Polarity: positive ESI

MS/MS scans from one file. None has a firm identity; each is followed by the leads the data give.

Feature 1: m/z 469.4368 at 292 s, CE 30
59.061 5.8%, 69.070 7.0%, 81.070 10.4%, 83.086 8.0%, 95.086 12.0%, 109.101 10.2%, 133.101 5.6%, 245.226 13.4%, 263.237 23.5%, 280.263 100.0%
Ion formula probably C28H57N2O3+.

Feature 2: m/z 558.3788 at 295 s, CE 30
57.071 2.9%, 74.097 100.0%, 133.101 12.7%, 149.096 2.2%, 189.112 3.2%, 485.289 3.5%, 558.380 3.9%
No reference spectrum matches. Formula: undetermined. Low-mass fragments fit 133.101 C10H13+, 74.097 C4H12N+.

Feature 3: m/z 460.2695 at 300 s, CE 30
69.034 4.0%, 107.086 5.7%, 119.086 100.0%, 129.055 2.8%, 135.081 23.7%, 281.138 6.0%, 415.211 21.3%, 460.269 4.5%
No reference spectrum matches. Formula: undetermined. Low-mass fragments fit 135.081 C9H11O+, 119.086 C9H11+, 107.086 C8H11+.

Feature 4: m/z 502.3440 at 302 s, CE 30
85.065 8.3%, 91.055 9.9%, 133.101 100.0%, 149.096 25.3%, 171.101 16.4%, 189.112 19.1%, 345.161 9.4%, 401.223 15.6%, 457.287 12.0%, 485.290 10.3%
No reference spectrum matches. Formula: undetermined. Precursor loses C2H7N to 457.287. Low-mass fragments fit 133.101 C10H13+, 91.055 C7H7+, 85.065 C5H9O+.

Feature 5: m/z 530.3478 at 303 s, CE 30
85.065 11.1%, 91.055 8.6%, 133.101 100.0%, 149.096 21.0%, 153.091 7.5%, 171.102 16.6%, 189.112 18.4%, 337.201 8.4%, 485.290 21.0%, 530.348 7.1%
Ion C31H48NO6+, likely [M+NH4]+ of C31H44O6; structure open. Likely class: Benzene and substituted derivatives.
Peaks:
- 530.348: C31H48NO6+ (precursor)
- 189.112: C9H17O4+
- 171.102: C9H15O3+
- 153.091: C9H13O2+
- 149.096: C10H13O+
- 133.101: C10H13+
- 91.055: C7H7+
- 85.065: C5H9O+

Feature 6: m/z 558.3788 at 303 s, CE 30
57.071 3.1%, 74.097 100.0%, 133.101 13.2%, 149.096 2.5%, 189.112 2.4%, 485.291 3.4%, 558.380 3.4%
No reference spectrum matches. Ranked ion formulas (unconfirmed): C33H52NO6+, score 0.88. Under C33H52NO6+: fragment formulas: 133.101 C10H13+, 74.097 C4H12N+.

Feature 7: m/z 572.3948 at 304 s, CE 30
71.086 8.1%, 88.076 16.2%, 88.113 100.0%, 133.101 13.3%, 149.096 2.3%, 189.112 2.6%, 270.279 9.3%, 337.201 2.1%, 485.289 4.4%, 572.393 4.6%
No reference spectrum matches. Formula: undetermined. Low-mass fragments fit 133.101 C10H13+, 88.113 C5H14N+, 88.076 C4H10NO+, 71.086 C5H11+.

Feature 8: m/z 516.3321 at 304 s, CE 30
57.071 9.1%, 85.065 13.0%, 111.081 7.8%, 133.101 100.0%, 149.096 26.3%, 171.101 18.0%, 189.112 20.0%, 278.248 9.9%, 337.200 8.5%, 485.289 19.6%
Ion C30H46NO6+, likely [M+NH4]+ of C30H42O6; structure open.
Peaks:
- 189.112: C9H17O4+
- 171.101: C9H15O3+
- 149.096: C10H13O+
- 133.101: C10H13+
- 111.081: C7H11O+
- 85.065: C5H9O+
- 57.071: C4H9+

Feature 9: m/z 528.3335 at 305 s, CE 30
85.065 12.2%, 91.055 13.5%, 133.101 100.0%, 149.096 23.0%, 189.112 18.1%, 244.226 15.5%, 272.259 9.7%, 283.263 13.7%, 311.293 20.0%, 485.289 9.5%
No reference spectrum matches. Formula: undetermined. Low-mass fragments fit 149.096 C10H13O+, 133.101 C10H13+, 91.055 C7H7+, 85.065 C5H9O+.

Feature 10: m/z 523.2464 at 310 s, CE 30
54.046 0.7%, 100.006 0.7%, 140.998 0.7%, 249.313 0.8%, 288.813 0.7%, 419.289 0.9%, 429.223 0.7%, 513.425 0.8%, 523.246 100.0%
The ion is C29H40KO6+. Another ion of the same compound would help confirm this.

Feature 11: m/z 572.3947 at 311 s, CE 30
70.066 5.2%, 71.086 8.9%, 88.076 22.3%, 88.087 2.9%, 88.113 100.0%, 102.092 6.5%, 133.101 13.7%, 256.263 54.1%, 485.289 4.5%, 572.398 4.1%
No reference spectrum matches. Formula: undetermined. Low-mass fragments fit 133.101 C10H13+, 102.092 C5H12NO+, 88.113 C5H14N+, 88.076 C4H10NO+, 71.086 C5H11+, 70.066 C4H8N+.

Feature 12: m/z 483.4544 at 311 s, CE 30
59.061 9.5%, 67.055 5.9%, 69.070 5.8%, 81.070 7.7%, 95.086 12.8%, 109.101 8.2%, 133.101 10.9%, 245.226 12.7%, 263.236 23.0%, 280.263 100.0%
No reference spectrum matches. Formula: undetermined. Low-mass fragments fit 133.101 C10H13+, 109.101 C8H13+, 95.086 C7H11+, 81.070 C6H9+, 69.070 C5H9+, 67.055 C5H7+, 59.061 C2H7N2+.

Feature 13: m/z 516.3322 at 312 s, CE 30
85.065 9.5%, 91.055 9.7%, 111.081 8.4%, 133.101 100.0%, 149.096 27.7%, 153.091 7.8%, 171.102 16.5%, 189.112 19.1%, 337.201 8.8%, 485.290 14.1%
Ion C30H46NO6+, likely [M+NH4]+ of C30H42O6; structure open.
Peaks:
- 337.201: C19H29O5+
- 189.112: C9H17O4+
- 171.102: C9H15O3+
- 153.091: C9H13O2+
- 149.096: C10H13O+
- 133.101: C10H13+
- 111.081: C7H11O+
- 91.055: C7H7+
- 85.065: C5H9O+

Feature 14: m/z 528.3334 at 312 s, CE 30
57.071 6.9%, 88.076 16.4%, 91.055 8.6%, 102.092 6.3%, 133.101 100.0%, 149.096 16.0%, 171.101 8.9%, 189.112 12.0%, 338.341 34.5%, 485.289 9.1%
Ion formula probably C31H46NO6+.
Peaks:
- 189.112: C9H17O4+
- 149.096: C10H13O+
- 133.101: C10H13+
- 91.055: C7H7+
- 57.071: C4H9+

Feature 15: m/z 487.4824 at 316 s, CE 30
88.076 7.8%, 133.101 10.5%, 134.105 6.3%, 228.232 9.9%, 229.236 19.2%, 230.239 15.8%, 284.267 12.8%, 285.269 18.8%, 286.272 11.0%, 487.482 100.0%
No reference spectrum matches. Formula: undetermined. Low-mass fragments fit 133.101 C10H13+, 88.076 C4H10NO+.

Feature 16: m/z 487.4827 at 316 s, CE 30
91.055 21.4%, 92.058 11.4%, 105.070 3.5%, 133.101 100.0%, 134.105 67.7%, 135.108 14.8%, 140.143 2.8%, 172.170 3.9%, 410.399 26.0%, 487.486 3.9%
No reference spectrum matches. Formula: undetermined. Low-mass fragments fit 133.101 C10H13+, 91.055 C7H7+.

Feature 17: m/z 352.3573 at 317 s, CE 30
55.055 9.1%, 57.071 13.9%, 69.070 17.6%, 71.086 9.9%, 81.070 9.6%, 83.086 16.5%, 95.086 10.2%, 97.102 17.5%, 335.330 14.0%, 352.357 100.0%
Ion C23H46NO+, likely [M+H]+ of C23H45NO; structure open.
Peaks:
- 352.357: C23H46NO+ (precursor)
- 97.102: C7H13+
- 95.086: C7H11+
- 83.086: C6H11+
- 81.070: C6H9+
- 71.086: C5H11+
- 69.070: C5H9+
- 57.071: C4H9+
- 55.055: C4H7+

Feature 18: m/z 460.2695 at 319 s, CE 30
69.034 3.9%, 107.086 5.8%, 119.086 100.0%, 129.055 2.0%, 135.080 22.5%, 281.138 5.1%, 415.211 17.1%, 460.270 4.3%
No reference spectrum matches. Formula: undetermined. Low-mass fragments fit 135.080 C9H11O+, 119.086 C9H11+, 107.086 C8H11+.

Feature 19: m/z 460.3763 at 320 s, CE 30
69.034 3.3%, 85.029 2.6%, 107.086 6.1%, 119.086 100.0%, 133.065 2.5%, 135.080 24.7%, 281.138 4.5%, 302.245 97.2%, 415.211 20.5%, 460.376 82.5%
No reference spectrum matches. Formula: undetermined. Low-mass fragments fit 135.080 C9H11O+, 119.086 C9H11+, 107.086 C8H11+.

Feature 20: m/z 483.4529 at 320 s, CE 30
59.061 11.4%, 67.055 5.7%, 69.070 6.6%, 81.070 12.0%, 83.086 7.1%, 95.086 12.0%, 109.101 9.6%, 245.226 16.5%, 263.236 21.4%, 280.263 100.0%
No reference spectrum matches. Formula: undetermined. Low-mass fragments fit 109.101 C8H13+, 95.086 C7H11+, 83.086 C6H11+, 81.070 C6H9+, 69.070 C5H9+, 67.055 C5H7+, 59.061 C2H7N2+.

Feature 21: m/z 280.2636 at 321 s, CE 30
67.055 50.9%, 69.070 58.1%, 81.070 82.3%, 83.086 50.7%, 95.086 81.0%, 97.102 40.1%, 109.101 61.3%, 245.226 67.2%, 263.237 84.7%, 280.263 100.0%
The ion is C18H34NO+. Likely class: Fatty Acyls.
Peaks:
- 280.263: C18H34NO+ (precursor)
- 109.101: C8H13+
- 97.102: C7H13+
- 95.086: C7H11+
- 83.086: C6H11+
- 81.070: C6H9+
- 69.070: C5H9+
- 67.055: C5H7+

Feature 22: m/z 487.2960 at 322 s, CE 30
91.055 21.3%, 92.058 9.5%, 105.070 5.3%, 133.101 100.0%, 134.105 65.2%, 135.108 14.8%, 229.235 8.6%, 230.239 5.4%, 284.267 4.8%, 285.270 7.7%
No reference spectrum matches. Formula: undetermined. Low-mass fragments fit 133.101 C10H13+, 105.070 C8H9+, 91.055 C7H7+.

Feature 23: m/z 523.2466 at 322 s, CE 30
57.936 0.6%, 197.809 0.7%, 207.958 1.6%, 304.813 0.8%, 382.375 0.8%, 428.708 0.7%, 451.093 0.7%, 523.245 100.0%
Ion formula probably C29H40KO6+. Another ion of the same compound would help confirm this.

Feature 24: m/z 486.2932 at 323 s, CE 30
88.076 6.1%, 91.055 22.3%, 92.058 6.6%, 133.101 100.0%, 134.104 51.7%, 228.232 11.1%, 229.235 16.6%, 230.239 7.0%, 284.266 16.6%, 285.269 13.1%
Likely CCCc1ccc(C2OC(C(O)CO)C3OC(c4ccc(CCC)cc4)OC(CCC)C3O2)cc1 (C29H40O6, [M+H]+). Likely class: Benzene and substituted derivatives. What was isolated is the M+1 isotope of that ion.

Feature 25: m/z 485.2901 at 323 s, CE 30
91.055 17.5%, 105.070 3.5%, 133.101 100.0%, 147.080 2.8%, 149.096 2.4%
Likely CCCc1ccc(C2OC(C(O)CO)C3OC(c4ccc(CCC)cc4)OC(CCC)C3O2)cc1 (C29H40O6, [M+H]+). Likely class: Benzene and substituted derivatives.
Chance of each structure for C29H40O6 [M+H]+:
- CCCc1ccc(C2OC(C(O)CO)C3OC(c4ccc(CCC)cc4)OC(CCC)C3O2)cc1: 87%
- none of these: 13%
Peaks:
- 133.101: C10H13+
- 91.055: C7H7+ benzyl/tropylium

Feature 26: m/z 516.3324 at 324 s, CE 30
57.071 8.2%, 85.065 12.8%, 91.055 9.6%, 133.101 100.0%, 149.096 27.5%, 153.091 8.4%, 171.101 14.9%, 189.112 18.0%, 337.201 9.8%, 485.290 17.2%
Ion C30H46NO6+, likely [M+NH4]+ of C30H42O6; structure open.
Peaks:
- 337.201: C19H29O5+
- 189.112: C9H17O4+
- 171.101: C9H15O3+
- 153.091: C9H13O2+
- 149.096: C10H13O+
- 133.101: C10H13+
- 91.055: C7H7+
- 85.065: C5H9O+
- 57.071: C4H9+

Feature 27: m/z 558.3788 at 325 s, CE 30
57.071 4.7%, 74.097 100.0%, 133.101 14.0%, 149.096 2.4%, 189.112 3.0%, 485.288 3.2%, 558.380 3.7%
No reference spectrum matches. Formula: undetermined. Low-mass fragments fit 133.101 C10H13+, 74.097 C4H12N+.

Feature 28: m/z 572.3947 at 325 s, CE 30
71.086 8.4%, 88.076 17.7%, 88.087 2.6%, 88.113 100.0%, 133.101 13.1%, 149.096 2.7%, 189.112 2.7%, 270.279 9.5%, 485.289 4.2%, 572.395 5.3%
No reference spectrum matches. Formula: undetermined. Low-mass fragments fit 133.101 C10H13+, 88.113 C5H14N+, 88.076 C4H10NO+, 71.086 C5H11+.

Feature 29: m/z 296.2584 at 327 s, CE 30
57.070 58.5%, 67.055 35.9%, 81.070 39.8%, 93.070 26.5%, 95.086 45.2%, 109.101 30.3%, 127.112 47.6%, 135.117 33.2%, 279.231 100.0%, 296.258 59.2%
The ion is C18H34NO2+.
Peaks:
- 296.258: C18H34NO2+ (precursor)
- 135.117: C10H15+
- 127.112: C8H15O+
- 109.101: C8H13+
- 95.086: C7H11+
- 93.070: C7H9+
- 81.070: C6H9+
- 67.055: C5H7+
- 57.070: C4H9+

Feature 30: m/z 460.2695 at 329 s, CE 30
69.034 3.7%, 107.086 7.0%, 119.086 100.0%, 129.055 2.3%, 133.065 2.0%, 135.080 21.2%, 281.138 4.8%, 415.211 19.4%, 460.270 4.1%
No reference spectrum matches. Formula: undetermined. Low-mass fragments fit 135.080 C9H11O+, 119.086 C9H11+, 107.086 C8H11+.

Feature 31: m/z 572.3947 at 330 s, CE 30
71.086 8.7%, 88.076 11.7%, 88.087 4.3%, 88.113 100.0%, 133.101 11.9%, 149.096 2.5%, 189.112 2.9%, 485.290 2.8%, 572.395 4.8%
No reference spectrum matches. Formula: undetermined. Low-mass fragments fit 133.101 C10H13+, 88.113 C5H14N+, 88.076 C4H10NO+, 71.086 C5H11+.

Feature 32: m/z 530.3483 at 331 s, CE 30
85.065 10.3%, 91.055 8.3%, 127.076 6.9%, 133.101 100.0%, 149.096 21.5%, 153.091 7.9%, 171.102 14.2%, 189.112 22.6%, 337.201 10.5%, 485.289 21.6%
Ion C31H48NO6+, likely [M+NH4]+ of C31H44O6; structure open. Likely class: Benzene and substituted derivatives.
Peaks:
- 189.112: C9H17O4+
- 171.102: C9H15O3+
- 153.091: C9H13O2+
- 149.096: C10H13O+
- 133.101: C10H13+
- 127.076: C7H11O2+
- 91.055: C7H7+
- 85.065: C5H9O+

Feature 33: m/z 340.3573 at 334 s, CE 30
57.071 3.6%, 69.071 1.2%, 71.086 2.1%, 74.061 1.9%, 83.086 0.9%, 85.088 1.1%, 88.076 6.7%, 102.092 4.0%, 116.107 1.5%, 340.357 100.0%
Tentatively Docosanamide, CCCCCCCCCCCCCCCCCCCCCC(N)=O or a related isomer (C22H45NO, [M+H]+).
Chance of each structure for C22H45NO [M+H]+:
- Docosanamide, CCCCCCCCCCCCCCCCCCCCCC(N)=O: 65%
- none of these: 35%
Peaks:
- 340.357: C22H46NO+ (precursor)
- 116.107: C6H14NO+
- 102.092: C5H12NO+
- 88.076: C4H10NO+
- 83.086: C6H11+
- 74.061: C3H8NO+
- 71.086: C5H11+
- 69.071: C5H9+
- 57.071: C4H9+

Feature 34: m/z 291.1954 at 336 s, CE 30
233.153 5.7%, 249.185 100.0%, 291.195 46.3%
The ion is C18H27O3+.
